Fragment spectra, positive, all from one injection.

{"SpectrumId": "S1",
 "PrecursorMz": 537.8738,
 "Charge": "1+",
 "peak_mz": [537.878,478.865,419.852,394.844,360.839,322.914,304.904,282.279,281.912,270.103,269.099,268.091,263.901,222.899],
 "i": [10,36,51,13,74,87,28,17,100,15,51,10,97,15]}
Reads as inorganic or metal-containing ion. Retention time: 3 s. Energy setting: 35.

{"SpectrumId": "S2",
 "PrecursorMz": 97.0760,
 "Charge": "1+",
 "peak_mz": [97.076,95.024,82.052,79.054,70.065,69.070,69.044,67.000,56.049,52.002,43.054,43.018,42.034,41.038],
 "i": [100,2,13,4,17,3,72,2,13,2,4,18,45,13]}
C5H9N2+; most likely C5H8N2 as [M+H]+. No structure assigned. The spectrum may be mixed. Retention time: 15 s. Energy setting: 35.
Fragment ions: 97.076 = C5H9N2+ (precursor); 70.065 = C4H8N+ (loss of HCN); 69.044 = C3H5N2+ (loss of C2H4); 56.049 = C3H6N+ (loss of C2H3N); 43.054 = C3H7+ (loss of C2H2N2); 42.034 = C2H4N+ (loss of C3H5N); 41.038 = C3H5+ (loss of C2H4N2)

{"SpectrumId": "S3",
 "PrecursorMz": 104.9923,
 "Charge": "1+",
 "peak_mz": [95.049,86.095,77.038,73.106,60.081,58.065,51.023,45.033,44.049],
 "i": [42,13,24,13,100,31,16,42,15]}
Not annotated. Retention time: 39 s. Energy setting: 35.

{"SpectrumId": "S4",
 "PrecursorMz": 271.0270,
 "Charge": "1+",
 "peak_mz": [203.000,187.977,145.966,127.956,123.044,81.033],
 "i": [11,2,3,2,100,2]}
Candidate ion formulas, none certain: C11H11O6S+ 0.73; C14H8ClN2O2+ 0.10. Top candidate: [M+H]+ of C11H10O6S. Assuming C11H11O6S+: peaks explained: 203.000 C7H7O5S+, 123.044 C7H7O2+. Retention time: 47 s. Energy setting: 35.

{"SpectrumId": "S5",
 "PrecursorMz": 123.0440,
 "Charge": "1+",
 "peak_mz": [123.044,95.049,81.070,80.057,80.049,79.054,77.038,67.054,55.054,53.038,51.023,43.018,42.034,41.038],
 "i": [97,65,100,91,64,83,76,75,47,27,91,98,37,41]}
C7H7O2+; most likely C7H6O2 as [M+H]+. No structure assigned. The spectrum may be mixed. Retention time: 49 s. Energy setting: 35.
Chance of each structure for C7H6O2 [M+H]+: 4-methylfuro[2,3-b]furan, Cc1coc2occc12: 8%; 3-methylfuro[3,4-b]furan, Cc1coc2cocc12: 5%; 4-hydroxybenzaldehyde, O=Cc1ccc(O)cc1: 4%; something else: 83%
Fragment ions: 123.044 = C7H7O2+ (precursor); 95.049 = C6H7O+ (loss of CO); 79.054 = C6H7+ (loss of CO2); 77.038 = C6H5+ (loss of CH2O2); 67.054 = C5H7+ (loss of C2O2); 53.038 = C4H5+ (loss of C3H2O2); 51.023 = C4H3+ (loss of C3H4O2); 43.018 = C2H3O+ (loss of C5H4O); 41.038 = C3H5+ (loss of C4H2O2)

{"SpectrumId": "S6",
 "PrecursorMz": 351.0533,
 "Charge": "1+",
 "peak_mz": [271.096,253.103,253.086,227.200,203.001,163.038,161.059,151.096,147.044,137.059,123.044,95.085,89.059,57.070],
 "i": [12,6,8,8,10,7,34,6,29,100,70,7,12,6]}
Best ion formula, uncertain: C16H15O7S+. Retention time: 49 s. Energy setting: 35.
Fragment ions: 271.096 = C16H15O4+ (loss of SO3); 163.038 = C9H7O3+; 161.059 = C10H9O2+; 147.044 = C9H7O2+; 137.059 = C8H9O2+; 123.044 = C7H7O2+; 89.059 = C4H9O2+; 57.070 = C4H9+

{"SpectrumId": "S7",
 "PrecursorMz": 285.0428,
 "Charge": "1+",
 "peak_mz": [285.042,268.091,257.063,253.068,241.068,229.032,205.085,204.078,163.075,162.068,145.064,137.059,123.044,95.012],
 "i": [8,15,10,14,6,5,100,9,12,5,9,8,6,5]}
Neutral losses: SO3 to 205.085. Candidate ion formulas, none certain: C12H13O6S+ 0.71. Top candidate: [M+H]+ of C12H12O6S. Assuming C12H13O6S+: main product ions: 205.085 C12H13O3+, 163.075 C10H11O2+, 145.064 C10H9O+, 137.059 C8H9O2+, 123.044 C7H7O2+, 95.012 C5H3O2+. The spectrum may be mixed. Retention time: 50 s. Energy setting: 35.

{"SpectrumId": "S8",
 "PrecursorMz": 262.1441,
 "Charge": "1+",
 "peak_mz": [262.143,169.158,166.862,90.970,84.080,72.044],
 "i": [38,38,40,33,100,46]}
Best ion formula, uncertain: C15H20NO3+. This scan alone may not settle the call. Retention time: 50 s. Energy setting: 35.
Chance of each structure for C15H19NO3 [M+H]+: 2-(4-acetylphenoxy)-1-piperidin-1-ylethanone, CC(=O)c1ccc(OCC(=O)N2CCCCC2)cc1: 10%; something else: 90%
Fragment ions: 262.143 = C15H20NO3+ (precursor); 84.080 = C5H10N+; 72.044 = C3H6NO+

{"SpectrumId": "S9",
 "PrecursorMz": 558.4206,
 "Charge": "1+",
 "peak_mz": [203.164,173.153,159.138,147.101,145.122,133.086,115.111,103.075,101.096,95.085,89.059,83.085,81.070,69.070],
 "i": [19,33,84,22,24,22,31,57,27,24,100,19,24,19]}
C27H60NO10+; most likely C27H56O10 as [M+NH4]+. No structure assigned. Likely class: Organooxygen compounds. Retention time: 61 s. Energy setting: 35.
Chance of each structure for C27H56O10 [M+NH4]+: CCCCCOCCOCCOCCOCCOCCOCCOCCOCCOCCOCCCC: 11%; something else: 89%
Fragment ions: 203.164 = C11H23O3+; 173.153 = C10H21O2+; 159.138 = C9H19O2+; 147.101 = C7H15O3+; 145.122 = C8H17O2+; 133.086 = C6H13O3+; 115.111 = C7H15O+; 103.075 = C5H11O2+; 101.096 = C6H13O+; 95.085 = C7H11+; 89.059 = C4H9O2+; 83.085 = C6H11+; 81.070 = C6H9+; 69.070 = C5H9+

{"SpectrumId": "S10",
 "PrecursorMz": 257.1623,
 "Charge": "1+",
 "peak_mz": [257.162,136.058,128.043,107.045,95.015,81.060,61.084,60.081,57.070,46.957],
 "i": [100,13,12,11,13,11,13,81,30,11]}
C14H22N2NaO+; most likely C14H22N2O as [M+Na]+. No structure assigned. Another ion of the same compound would help confirm this. Retention time: 66 s. Energy setting: 35.
Fragment ions: 257.162 = C14H22N2NaO+ (precursor); 60.081 = C3H10N+; 57.070 = C4H9+

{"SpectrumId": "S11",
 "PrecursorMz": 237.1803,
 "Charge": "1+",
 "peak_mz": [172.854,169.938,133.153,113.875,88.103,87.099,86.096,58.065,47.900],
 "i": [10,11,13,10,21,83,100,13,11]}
Best ion formula, uncertain: C10H25N2O4+. This scan alone may not settle the call. Some main peaks are unassigned, so the spectrum may be mixed. The spectrum may be mixed. Retention time: 66 s. Energy setting: 35.

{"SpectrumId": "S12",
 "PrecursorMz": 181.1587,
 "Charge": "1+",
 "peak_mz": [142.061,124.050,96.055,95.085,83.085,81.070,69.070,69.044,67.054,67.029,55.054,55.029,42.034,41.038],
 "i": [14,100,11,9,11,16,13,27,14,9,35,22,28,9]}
Best ion formula, uncertain: C12H21O+. Some main peaks are unassigned, so the spectrum may be mixed. The spectrum may be mixed. Retention time: 78 s. Energy setting: 35.

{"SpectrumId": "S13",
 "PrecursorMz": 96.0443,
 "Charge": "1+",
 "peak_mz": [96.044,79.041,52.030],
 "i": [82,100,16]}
Likely Pyridine-N-oxide, [O-][n+]1ccccc1 (C5H5NO, [M+H]+). Likely class: Pyridines and derivatives. Retention time: 128 s. Energy setting: 35.
Chance of each structure for C5H5NO [M+H]+: Pyridine-N-oxide, [O-][n+]1ccccc1: 75%; N-cyclopent-2-yn-1-ylidenehydroxylamine, ON=C1C#CCC1: 10%; something else: 15%
Fragment ions: 96.044 = C5H6NO+ (precursor); 79.041 = C5H5N+•

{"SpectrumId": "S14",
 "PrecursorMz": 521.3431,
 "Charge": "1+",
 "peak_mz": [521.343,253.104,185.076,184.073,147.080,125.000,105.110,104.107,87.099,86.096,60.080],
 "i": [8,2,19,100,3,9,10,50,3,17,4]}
Likely the lipid LPC 18:2 (C26H50NO7P, [M+H]+). The selected precursor is its M+1 isotope peak. Retention time: 231 s. Energy setting: 35.

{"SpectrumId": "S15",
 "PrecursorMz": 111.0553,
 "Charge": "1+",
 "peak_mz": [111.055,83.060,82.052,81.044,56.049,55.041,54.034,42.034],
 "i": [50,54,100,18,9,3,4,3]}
[M+H]+ of C5H6N2O; best candidate, uncertain: Imidazole-4-acetaldehyde, O=CCc1c[nH]cn1. Likely class: Azoles. Retention time: 234 s. Energy setting: 35.
Chance of each structure for C5H6N2O [M+H]+: Imidazole-4-acetaldehyde, O=CCc1c[nH]cn1: 61%; something else: 39%
Fragment ions: 111.055 = C5H7N2O+ (precursor); 83.060 = C4H7N2+ (loss of CO); 81.044 = C4H5N2+ (loss of CH2O); 56.049 = C3H6N+ (loss of C2HNO)

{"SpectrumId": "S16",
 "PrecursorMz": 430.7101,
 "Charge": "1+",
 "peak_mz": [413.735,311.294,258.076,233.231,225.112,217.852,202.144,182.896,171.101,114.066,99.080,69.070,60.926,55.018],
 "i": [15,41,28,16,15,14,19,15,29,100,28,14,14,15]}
Fragments with one fitting formula: 171.101 C9H15O3+, 114.066 C4H8N3O+, 99.080 C6H11O+, 69.070 C5H9+, 55.018 C3H3O+. Retention time: 247 s. Energy setting: 35.

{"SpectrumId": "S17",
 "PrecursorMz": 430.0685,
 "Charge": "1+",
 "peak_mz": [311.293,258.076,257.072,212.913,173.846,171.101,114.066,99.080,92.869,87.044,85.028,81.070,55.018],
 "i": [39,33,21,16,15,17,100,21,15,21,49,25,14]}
Fragments with one fitting formula: 171.101 C9H15O3+, 114.066 C4H8N3O+, 99.080 C6H11O+, 87.044 C4H7O2+, 85.028 C4H5O2+, 81.070 C6H9+, 55.018 C3H3O+. Retention time: 247 s. Energy setting: 35.

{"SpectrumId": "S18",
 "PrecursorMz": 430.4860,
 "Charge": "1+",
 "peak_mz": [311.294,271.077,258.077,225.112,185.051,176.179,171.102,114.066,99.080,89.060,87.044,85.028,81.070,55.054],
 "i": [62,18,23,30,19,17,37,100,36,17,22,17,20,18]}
Fragments with one fitting formula: 171.102 C9H15O3+, 114.066 C4H8N3O+, 99.080 C6H11O+, 89.060 C4H9O2+, 87.044 C4H7O2+, 85.028 C4H5O2+, 81.070 C6H9+, 55.054 C4H7+. Possible markers: 89.060 (polyethylene glycol unit). Retention time: 254 s. Energy setting: 35.

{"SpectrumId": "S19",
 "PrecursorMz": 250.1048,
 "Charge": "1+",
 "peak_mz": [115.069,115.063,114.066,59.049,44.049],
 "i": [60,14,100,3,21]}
Fragments with one fitting formula: 114.066 C4H8N3O+, 44.049 C2H6N+. Retention time: 258 s. Energy setting: 35.

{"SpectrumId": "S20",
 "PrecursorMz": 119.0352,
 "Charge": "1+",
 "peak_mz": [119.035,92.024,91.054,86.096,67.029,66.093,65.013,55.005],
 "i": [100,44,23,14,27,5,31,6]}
C5H3N4+; most likely C5H2N4 as [M+H]+. No structure assigned. Retention time: 266 s. Energy setting: 35.

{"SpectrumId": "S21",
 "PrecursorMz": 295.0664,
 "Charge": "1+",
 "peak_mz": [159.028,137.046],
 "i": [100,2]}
Best ion formula, uncertain: C10H8N8NaO2+. Another ion of the same compound would help confirm this. Retention time: 269 s. Energy setting: 35.
Fragment ions: 159.028 = C5H4N4NaO+

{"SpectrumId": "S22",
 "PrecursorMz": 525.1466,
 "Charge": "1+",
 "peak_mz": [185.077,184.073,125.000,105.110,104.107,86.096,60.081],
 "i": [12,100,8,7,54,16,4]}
Fragments with one fitting formula: 104.107 C5H14NO+, 86.096 C5H12N+. Possible markers: 104.107 (choline). Candidate ion formulas, none certain: C21H25N4O12+ 0.37. Retention time: 270 s. Energy setting: 35.

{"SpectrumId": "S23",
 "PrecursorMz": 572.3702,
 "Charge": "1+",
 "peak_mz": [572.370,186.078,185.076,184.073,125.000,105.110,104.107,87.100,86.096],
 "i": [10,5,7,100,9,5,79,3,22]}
A weak lead: LPC 22:4, C30H54NO7P, [M+H]+. Retention time: 327 s. Energy setting: 35.
Fragment ions: 572.370 = C30H55NO7P+ (precursor); 184.073 = C5H15NO4P+; 125.000 = C2H6O4P+; 104.107 = C5H14NO+; 86.096 = C5H12N+

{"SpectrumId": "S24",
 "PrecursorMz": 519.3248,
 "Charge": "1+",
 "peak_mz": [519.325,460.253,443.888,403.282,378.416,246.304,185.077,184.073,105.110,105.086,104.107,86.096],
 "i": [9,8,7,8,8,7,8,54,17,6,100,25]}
Likely the lipid LPC 16:0 (C24H50NO7P, [M+Na]+). The selected precursor is its M+1 isotope peak. Retention time: 331 s. Energy setting: 35.

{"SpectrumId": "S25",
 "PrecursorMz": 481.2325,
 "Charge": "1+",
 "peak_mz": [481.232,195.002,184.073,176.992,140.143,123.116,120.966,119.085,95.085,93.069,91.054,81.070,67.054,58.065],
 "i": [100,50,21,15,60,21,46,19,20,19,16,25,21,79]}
Fragments with one fitting formula: 140.143 C9H18N+, 123.116 C9H15+, 119.085 C9H11+, 95.085 C7H11+, 93.069 C7H9+, 91.054 C7H7+, 81.070 C6H9+, 67.054 C5H7+, 58.065 C3H8N+. Possible markers: 91.054 (benzyl or tropylium). Retention time: 340 s. Energy setting: 35.

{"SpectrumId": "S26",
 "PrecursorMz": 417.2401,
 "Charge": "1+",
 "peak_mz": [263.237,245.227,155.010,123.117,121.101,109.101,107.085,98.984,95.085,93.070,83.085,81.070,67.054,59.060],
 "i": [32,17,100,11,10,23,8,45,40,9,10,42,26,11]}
Best ion formula, uncertain: C21H38O6P+. Retention time: 342 s. Energy setting: 35.
Chance of each structure for C21H37O6P [M+H]+: CPA(18:2(9Z,12Z)/0:0), CCCCCC=CCC=CCCCCCCCC(=O)OCC1COP(=O)(O)O1: 43%; something else: 57%
Fragment ions: 155.010 = C3H8O5P+; 123.117 = C9H15+; 121.101 = C9H13+; 109.101 = C8H13+; 107.085 = C8H11+; 98.984 = H4O4P+; 95.085 = C7H11+; 93.070 = C7H9+; 83.085 = C6H11+; 81.070 = C6H9+; 67.054 = C5H7+

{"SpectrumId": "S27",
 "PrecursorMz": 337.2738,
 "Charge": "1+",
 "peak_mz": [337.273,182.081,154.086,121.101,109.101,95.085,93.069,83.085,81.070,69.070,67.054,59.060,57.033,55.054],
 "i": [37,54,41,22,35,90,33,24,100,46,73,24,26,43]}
Likely the lipid MG 18:2 (C21H38O4, [M+H-H2O]+). Retention time: 343 s. Energy setting: 35.
Fragment ions: 337.273 = C21H37O3+ (precursor); 121.101 = C9H13+; 109.101 = C8H13+; 95.085 = C7H11+; 93.069 = C7H9+; 83.085 = C6H11+; 81.070 = C6H9+; 69.070 = C5H9+; 67.054 = C5H7+; 57.033 = C3H5O+; 55.054 = C4H7+

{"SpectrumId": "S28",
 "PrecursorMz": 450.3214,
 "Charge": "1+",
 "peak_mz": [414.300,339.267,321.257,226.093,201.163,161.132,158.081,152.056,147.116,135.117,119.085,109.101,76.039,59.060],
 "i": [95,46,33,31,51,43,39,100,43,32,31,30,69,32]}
The ion is C26H44NO5+. Likely class: Steroids and steroid derivatives. Retention time: 344 s. Energy setting: 35.
Fragment ions: 414.300 = C26H40NO3+ (loss of 2 H2O); 339.267 = C24H35O+; 321.257 = C24H33+; 201.163 = C15H21+; 161.132 = C12H17+; 158.081 = C7H12NO3+; 147.116 = C11H15+; 135.117 = C10H15+; 119.085 = C9H11+; 109.101 = C8H13+; 76.039 = C2H6NO2+

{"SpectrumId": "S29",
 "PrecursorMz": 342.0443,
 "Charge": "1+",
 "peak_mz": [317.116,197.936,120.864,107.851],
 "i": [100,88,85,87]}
Reads as inorganic or metal-containing ion. Retention time: 364 s. Energy setting: 35.

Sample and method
Sample origin: Homo sapiens
Instrument: Thermo Orbitrap Fusion Lumos Tribrid
Study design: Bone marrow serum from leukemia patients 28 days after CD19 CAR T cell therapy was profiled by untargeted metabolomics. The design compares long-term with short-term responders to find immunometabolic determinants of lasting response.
Treatment: CD19 CAR T cell therapy
Clinical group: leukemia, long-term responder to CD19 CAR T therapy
Method: HILIC positive
Time: day 28 after CAR T infusion
Material: bone marrow serum
Data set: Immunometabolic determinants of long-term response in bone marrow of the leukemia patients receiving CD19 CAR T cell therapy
